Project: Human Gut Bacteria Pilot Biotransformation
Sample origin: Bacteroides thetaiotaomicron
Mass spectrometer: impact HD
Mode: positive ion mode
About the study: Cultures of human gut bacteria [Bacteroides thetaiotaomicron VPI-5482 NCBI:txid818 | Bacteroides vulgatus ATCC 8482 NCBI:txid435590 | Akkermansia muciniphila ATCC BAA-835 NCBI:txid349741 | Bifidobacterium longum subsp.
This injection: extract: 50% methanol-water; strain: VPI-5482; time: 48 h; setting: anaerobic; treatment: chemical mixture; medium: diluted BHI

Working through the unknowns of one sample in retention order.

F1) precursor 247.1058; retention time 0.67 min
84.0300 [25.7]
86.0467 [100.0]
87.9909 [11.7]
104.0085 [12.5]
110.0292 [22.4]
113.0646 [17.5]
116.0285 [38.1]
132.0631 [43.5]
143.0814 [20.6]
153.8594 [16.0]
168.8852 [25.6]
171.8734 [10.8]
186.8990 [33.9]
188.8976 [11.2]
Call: Formula: undetermined. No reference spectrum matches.

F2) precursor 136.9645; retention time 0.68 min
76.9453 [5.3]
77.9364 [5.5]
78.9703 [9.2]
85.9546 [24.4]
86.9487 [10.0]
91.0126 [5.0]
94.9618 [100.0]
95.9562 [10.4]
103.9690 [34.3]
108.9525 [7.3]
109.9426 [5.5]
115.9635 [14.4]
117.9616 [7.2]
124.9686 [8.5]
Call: Likely inorganic or metal-containing ion.

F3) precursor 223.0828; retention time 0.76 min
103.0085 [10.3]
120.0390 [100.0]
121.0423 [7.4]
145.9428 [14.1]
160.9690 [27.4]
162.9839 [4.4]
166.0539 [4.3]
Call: Best ion formula, uncertain: C9H11N4O3+. This spectrum alone may not be enough to confirm it.
